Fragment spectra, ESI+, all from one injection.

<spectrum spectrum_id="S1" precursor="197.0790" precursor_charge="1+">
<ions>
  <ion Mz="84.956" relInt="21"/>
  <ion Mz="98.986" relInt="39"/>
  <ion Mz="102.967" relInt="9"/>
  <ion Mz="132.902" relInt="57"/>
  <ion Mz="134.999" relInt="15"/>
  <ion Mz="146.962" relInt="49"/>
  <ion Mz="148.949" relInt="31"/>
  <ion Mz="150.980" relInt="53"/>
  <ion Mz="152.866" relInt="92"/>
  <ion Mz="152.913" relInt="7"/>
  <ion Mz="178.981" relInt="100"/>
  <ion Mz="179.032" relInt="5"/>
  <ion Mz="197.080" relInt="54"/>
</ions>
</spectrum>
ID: Best ion formula, uncertain: C8H14NaO4+. This ion alone may not settle the call. Some main peaks are unassigned, so the spectrum may be mixed. It comes off at 9.9 min.

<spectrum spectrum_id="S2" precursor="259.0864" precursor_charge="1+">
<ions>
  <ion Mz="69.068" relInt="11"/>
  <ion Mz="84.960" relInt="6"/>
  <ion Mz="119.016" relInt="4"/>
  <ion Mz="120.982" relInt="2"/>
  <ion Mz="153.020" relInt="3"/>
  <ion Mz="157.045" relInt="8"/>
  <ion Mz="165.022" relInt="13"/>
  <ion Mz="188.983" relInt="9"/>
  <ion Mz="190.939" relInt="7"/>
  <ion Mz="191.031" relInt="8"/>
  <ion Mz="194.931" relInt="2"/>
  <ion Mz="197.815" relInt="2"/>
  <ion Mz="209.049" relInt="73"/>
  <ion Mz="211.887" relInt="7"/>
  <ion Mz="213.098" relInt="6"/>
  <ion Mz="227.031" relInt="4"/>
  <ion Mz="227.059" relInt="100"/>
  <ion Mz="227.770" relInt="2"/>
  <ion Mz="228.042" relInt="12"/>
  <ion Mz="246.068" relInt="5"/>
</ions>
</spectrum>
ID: Likely metal adduct ion. It comes off at 10.6 min.

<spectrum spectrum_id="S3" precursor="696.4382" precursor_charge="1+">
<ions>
  <ion Mz="55.056" relInt="9"/>
  <ion Mz="81.034" relInt="10" annotation="C5H5O+"/>
  <ion Mz="87.045" relInt="17" annotation="C4H7O2+"/>
  <ion Mz="89.061" relInt="100" annotation="C4H9O2+ (*CCOCCO)"/>
  <ion Mz="95.083" relInt="8"/>
  <ion Mz="107.085" relInt="11" annotation="C8H11+"/>
  <ion Mz="109.065" relInt="7" annotation="C7H9O+"/>
  <ion Mz="129.073" relInt="11"/>
  <ion Mz="131.072" relInt="8"/>
  <ion Mz="133.087" relInt="91" annotation="C6H13O3+ (*CCOCCOCCO)"/>
  <ion Mz="175.096" relInt="10"/>
  <ion Mz="177.092" relInt="8" annotation="C11H13O2+"/>
  <ion Mz="177.112" relInt="39" annotation="C8H17O4+ (*CCOCCOCCOCCO)"/>
  <ion Mz="210.133" relInt="6" annotation="C8H20NO5+"/>
  <ion Mz="265.165" relInt="11" annotation="C12H25O6+ (*CCOCCOCCOCCOCCOCCO)"/>
  <ion Mz="481.295" relInt="6"/>
  <ion Mz="531.320" relInt="10"/>
  <ion Mz="562.932" relInt="8"/>
  <ion Mz="583.341" relInt="7"/>
  <ion Mz="610.877" relInt="8"/>
  <ion Mz="668.859" relInt="10"/>
  <ion Mz="679.410" relInt="16" annotation="C30H63O16+ loss of NH3"/>
</ions>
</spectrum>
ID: Likely HO-PEG15-OH, OCCOCCOCCOCCOCCOCCOCCOCCOCCOCCOCCOCCOCCOCCOCCO (C30H62O16, [M+NH4]+). It comes off at 9.8 min.
Ranked candidates for C30H62O16 [M+NH4]+: HO-PEG15-OH, OCCOCCOCCOCCOCCOCCOCCOCCOCCOCCOCCOCCOCCOCCOCCO, p=85%; something else, p=15%

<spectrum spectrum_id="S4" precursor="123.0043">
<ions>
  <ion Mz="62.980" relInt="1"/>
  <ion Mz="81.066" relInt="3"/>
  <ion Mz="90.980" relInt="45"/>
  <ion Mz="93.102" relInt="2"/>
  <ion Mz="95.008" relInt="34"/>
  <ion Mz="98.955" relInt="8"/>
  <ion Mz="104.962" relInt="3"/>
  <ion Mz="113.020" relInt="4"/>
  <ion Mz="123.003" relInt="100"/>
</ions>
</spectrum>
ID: Likely inorganic or metal-containing ion. It comes off at 10.2 min.

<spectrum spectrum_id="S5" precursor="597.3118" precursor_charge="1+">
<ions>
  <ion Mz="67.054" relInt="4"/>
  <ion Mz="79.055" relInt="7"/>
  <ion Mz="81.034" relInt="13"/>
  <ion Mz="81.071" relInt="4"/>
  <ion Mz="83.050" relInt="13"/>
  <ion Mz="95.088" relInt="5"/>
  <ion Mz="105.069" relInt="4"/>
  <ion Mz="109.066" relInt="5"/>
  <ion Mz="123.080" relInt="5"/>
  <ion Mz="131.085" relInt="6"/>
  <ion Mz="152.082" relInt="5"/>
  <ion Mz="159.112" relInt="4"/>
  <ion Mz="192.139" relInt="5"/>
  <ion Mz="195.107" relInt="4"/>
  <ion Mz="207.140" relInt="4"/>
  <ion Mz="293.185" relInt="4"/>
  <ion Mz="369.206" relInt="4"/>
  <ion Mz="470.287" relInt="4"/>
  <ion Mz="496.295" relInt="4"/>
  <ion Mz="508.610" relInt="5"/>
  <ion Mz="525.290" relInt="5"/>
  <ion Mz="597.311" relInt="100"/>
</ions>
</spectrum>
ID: No annotation. It comes off at 10.9 min.

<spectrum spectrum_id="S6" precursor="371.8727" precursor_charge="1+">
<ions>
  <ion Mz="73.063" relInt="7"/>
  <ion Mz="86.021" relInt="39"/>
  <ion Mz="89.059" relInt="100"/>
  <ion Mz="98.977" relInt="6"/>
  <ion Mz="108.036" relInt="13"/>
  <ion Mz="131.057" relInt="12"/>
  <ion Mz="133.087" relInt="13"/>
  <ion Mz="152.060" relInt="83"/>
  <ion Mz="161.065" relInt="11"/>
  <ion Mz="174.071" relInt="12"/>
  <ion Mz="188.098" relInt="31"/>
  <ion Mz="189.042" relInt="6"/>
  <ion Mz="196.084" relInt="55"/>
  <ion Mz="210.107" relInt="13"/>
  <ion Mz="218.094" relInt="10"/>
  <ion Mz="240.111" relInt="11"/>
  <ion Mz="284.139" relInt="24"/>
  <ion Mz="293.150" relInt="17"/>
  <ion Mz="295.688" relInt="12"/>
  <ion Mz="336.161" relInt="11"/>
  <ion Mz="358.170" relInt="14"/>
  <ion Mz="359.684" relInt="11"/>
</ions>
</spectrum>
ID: Not annotated. It comes off at 11.3 min.

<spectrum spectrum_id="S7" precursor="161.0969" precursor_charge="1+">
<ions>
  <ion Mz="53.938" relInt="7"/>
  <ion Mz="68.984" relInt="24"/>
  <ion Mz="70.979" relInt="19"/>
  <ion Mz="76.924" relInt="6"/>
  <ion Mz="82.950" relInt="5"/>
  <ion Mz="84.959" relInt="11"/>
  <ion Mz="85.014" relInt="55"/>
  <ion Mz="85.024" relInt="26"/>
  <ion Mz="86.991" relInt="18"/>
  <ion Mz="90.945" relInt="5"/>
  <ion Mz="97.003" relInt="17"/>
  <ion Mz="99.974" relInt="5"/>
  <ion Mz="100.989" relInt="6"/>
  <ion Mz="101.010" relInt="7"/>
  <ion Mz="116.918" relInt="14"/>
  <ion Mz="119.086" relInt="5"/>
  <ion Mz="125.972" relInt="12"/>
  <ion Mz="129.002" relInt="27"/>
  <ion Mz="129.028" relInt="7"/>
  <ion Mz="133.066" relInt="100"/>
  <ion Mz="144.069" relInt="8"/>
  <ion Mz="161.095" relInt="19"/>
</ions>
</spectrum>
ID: Best ion formula, uncertain: C11H13O+. A better scan would help confirm this. Some main peaks are unassigned, so the spectrum may be mixed. It comes off at 10.1 min.

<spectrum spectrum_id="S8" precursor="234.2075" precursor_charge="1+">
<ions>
  <ion Mz="56.046" relInt="11"/>
  <ion Mz="58.065" relInt="10" annotation="C3H8N+"/>
  <ion Mz="71.087" relInt="7"/>
  <ion Mz="74.060" relInt="24" annotation="C3H8NO+"/>
  <ion Mz="86.062" relInt="7"/>
  <ion Mz="88.075" relInt="8" annotation="C4H10NO+"/>
  <ion Mz="98.094" relInt="7"/>
  <ion Mz="104.067" relInt="1"/>
  <ion Mz="118.083" relInt="9"/>
  <ion Mz="122.060" relInt="5"/>
  <ion Mz="122.080" relInt="10"/>
  <ion Mz="157.921" relInt="3"/>
  <ion Mz="170.907" relInt="13"/>
  <ion Mz="172.995" relInt="4"/>
  <ion Mz="183.911" relInt="8"/>
  <ion Mz="185.954" relInt="4"/>
  <ion Mz="186.186" relInt="69" annotation="C11H24NO+ loss of CH4O2"/>
  <ion Mz="217.017" relInt="13"/>
  <ion Mz="219.077" relInt="5"/>
  <ion Mz="234.207" relInt="100" annotation="C12H28NO3+ (precursor)"/>
</ions>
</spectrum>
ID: Likely formula C12H27NO3 ([M+H]+, ion C12H28NO3+). A better scan would help confirm this. It comes off at 10.4 min.

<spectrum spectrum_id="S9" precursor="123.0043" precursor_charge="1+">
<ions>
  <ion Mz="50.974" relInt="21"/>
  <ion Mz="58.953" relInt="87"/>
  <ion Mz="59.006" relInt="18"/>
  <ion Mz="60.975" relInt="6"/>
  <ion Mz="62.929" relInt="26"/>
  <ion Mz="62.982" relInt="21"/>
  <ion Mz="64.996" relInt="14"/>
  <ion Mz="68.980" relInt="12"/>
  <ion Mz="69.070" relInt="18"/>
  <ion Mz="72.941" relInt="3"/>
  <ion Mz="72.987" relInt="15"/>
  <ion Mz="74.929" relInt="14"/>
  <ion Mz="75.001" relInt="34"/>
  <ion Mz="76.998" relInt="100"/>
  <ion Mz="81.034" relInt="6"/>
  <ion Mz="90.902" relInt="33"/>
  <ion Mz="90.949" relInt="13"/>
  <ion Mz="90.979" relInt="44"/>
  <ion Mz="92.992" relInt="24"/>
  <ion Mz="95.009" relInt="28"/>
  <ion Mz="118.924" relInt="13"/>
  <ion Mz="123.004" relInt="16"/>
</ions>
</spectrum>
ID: Likely inorganic or metal-containing ion. A better scan would help confirm this. It comes off at 10.8 min.

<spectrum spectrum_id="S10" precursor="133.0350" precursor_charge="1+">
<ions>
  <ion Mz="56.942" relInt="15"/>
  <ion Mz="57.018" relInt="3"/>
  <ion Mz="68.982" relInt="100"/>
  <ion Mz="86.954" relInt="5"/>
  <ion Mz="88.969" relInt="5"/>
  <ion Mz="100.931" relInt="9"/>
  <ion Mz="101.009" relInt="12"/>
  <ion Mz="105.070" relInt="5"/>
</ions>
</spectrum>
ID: Likely magnesium adduct ion: MgC3H9O4+. It comes off at 10.7 min.

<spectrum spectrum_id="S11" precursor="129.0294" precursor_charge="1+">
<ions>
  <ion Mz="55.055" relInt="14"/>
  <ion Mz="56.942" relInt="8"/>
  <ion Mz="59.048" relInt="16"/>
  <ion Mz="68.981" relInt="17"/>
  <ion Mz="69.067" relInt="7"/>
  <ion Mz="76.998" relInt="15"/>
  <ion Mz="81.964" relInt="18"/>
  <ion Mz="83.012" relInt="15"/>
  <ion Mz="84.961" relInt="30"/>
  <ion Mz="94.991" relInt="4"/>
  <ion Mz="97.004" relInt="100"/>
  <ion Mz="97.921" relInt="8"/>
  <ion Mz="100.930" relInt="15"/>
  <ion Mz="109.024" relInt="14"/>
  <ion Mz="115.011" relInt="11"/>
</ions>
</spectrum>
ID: Likely inorganic or metal-containing ion. A better scan would help confirm this. It comes off at 10.3 min.

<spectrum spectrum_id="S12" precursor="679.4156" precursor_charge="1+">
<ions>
  <ion Mz="81.033" relInt="13" annotation="C5H5O+"/>
  <ion Mz="81.069" relInt="8"/>
  <ion Mz="87.042" relInt="18"/>
  <ion Mz="89.060" relInt="100" annotation="C4H9O2+ (*CCOCCO)"/>
  <ion Mz="97.064" relInt="5" annotation="C6H9O+"/>
  <ion Mz="115.053" relInt="8"/>
  <ion Mz="119.087" relInt="9"/>
  <ion Mz="123.084" relInt="9"/>
  <ion Mz="131.085" relInt="10" annotation="C10H11+"/>
  <ion Mz="133.086" relInt="95" annotation="C6H13O3+ (*CCOCCOCCO)"/>
  <ion Mz="175.147" relInt="6"/>
  <ion Mz="177.113" relInt="23" annotation="C8H17O4+ (*CCOCCOCCOCCO)"/>
  <ion Mz="268.155" relInt="6"/>
  <ion Mz="279.158" relInt="6"/>
  <ion Mz="283.170" relInt="5" annotation="C19H23O2+"/>
  <ion Mz="287.180" relInt="7" annotation="C22H23+"/>
  <ion Mz="293.177" relInt="6"/>
  <ion Mz="408.246" relInt="8"/>
  <ion Mz="429.874" relInt="6"/>
  <ion Mz="518.658" relInt="8"/>
  <ion Mz="562.620" relInt="6"/>
  <ion Mz="663.202" relInt="7"/>
</ions>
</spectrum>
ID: Best structure, with high confidence: HO-PEG15-OH, OCCOCCOCCOCCOCCOCCOCCOCCOCCOCCOCCOCCOCCOCCOCCO (C30H62O16, [M+H]+). A better scan would help confirm this. It comes off at 9.8 min.
Ranked candidates for C30H62O16 [M+H]+: HO-PEG15-OH, OCCOCCOCCOCCOCCOCCOCCOCCOCCOCCOCCOCCOCCOCCOCCO, p=92%; something else, p=8%

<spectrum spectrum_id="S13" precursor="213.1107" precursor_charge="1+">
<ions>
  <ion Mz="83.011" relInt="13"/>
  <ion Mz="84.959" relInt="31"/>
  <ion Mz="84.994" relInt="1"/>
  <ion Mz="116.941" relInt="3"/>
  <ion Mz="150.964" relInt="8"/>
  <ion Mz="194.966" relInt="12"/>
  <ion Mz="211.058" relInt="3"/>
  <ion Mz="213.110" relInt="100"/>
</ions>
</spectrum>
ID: The ion is C9H18NaO4+. This ion alone may not settle the call. It comes off at 9.9 min.

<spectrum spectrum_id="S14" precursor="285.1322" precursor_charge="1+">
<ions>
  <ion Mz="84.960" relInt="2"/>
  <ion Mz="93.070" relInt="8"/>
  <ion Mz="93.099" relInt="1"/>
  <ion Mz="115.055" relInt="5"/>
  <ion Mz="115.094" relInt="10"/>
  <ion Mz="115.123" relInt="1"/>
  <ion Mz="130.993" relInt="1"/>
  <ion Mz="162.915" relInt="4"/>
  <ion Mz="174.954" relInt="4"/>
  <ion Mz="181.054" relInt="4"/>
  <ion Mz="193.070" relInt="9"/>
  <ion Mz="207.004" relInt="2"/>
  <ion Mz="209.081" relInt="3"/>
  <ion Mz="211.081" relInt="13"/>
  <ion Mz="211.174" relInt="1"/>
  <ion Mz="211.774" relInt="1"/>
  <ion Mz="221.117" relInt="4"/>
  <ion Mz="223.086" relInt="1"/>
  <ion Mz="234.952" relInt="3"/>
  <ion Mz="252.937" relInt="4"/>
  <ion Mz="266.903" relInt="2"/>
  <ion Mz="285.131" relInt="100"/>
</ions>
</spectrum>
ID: The ion is C12H22NaO6+. This ion alone may not settle the call. It comes off at 10.0 min.

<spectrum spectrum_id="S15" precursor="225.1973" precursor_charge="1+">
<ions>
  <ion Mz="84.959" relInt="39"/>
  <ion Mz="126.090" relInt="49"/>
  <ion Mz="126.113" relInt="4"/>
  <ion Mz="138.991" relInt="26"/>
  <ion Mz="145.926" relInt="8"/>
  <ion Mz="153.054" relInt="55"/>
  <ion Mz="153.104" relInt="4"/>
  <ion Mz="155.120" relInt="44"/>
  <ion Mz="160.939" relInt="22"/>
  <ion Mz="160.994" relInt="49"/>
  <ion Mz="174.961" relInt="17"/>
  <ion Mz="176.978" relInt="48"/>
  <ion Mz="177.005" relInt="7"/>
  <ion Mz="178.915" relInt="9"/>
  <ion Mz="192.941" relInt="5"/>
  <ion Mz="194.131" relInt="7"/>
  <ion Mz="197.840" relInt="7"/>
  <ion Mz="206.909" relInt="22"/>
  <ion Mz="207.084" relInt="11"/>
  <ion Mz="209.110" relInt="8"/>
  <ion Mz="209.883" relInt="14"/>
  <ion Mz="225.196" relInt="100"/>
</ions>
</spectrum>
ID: Best ion formula, uncertain: C13H25N2O+. A better scan would help confirm this. Some main peaks are unassigned, so the spectrum may be mixed. It comes off at 10.2 min.

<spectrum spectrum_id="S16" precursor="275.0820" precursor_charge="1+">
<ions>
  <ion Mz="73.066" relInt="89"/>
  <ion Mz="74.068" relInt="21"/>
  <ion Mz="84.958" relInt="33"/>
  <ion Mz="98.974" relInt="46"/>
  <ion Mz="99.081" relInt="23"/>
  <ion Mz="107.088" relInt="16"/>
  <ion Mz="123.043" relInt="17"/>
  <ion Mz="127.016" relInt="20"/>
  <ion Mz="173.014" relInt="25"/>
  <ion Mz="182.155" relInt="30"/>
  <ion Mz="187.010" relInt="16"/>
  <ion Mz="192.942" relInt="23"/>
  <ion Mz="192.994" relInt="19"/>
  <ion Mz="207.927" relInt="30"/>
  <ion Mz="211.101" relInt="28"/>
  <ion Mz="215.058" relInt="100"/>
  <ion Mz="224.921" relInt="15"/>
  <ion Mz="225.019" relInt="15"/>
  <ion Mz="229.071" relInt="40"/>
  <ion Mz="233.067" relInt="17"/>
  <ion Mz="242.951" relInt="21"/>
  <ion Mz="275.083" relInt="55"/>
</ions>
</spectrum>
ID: Unknown. It comes off at 10.0 min.

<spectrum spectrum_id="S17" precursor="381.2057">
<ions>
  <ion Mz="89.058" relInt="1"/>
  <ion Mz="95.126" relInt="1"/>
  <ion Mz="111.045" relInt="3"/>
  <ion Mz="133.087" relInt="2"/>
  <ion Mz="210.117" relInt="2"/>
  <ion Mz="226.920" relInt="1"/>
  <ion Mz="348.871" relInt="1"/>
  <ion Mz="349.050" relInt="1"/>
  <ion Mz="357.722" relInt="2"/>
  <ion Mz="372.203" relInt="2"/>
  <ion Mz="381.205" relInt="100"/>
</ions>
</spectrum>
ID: Best ion formula, uncertain: C22H30NaO4+. It comes off at 11.3 min.

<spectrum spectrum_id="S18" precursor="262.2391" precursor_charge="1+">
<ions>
  <ion Mz="71.083" relInt="12"/>
  <ion Mz="88.075" relInt="48" annotation="C4H10NO+"/>
  <ion Mz="90.063" relInt="5"/>
  <ion Mz="145.016" relInt="3"/>
  <ion Mz="148.016" relInt="5"/>
  <ion Mz="156.175" relInt="10" annotation="C10H22N+"/>
  <ion Mz="156.891" relInt="9"/>
  <ion Mz="161.063" relInt="6"/>
  <ion Mz="161.094" relInt="4"/>
  <ion Mz="185.974" relInt="6"/>
  <ion Mz="198.978" relInt="11"/>
  <ion Mz="200.201" relInt="100" annotation="C12H26NO+ loss of C2H6O2"/>
  <ion Mz="216.193" relInt="5"/>
  <ion Mz="218.093" relInt="5"/>
  <ion Mz="244.230" relInt="7"/>
  <ion Mz="244.886" relInt="8"/>
  <ion Mz="259.081" relInt="3"/>
  <ion Mz="262.239" relInt="87" annotation="C14H32NO3+ (precursor)"/>
</ions>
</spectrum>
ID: Best ion formula, uncertain: C14H32NO3+. It comes off at 10.1 min.

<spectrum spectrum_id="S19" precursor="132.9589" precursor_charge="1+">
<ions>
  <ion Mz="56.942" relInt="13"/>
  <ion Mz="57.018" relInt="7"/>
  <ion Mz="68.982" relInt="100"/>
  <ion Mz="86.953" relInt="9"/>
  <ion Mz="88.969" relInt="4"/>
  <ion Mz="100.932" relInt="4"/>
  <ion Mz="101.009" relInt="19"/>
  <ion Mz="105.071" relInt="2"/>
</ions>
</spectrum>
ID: Likely inorganic or metal-containing ion. It comes off at 10.0 min.

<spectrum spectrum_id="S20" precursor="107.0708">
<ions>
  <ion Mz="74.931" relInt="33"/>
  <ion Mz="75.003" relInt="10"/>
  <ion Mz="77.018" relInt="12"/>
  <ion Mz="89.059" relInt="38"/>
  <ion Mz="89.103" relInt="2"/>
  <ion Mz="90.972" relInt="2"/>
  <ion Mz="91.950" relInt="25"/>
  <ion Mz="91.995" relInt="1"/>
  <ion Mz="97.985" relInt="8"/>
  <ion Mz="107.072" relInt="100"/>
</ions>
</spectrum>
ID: Likely Diethylene glycol, OCCOCCO (C4H10O3, [M+H]+). It comes off at 9.9 min.

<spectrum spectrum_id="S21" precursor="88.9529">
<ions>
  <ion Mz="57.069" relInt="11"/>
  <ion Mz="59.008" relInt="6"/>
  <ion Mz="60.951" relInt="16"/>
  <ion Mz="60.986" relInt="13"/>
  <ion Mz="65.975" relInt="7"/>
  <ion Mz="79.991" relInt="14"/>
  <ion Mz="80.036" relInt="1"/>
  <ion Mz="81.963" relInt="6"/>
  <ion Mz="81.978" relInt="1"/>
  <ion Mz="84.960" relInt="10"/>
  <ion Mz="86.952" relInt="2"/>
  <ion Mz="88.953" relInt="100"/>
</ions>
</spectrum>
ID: Likely inorganic or metal-containing ion. It comes off at 9.8 min.

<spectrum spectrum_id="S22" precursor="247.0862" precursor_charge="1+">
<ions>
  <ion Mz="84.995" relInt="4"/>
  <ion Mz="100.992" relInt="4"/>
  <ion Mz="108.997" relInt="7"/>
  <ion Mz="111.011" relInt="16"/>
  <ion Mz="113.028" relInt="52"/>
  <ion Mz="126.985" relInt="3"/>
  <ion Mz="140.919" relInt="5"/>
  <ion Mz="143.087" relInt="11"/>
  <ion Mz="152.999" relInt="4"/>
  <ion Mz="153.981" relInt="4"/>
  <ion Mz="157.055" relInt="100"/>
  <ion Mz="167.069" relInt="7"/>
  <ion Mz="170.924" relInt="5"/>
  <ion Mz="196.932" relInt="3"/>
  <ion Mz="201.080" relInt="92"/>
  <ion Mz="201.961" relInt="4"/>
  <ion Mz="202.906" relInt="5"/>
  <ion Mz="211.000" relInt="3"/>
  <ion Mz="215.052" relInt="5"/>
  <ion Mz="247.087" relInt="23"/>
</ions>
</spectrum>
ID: Likely calcium adduct ion: CaC9H19O5+. It comes off at 9.8 min.

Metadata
Acquired on: 6545 Q-TOF LC/MS
Sample metadata: run type: pooled QC
Project: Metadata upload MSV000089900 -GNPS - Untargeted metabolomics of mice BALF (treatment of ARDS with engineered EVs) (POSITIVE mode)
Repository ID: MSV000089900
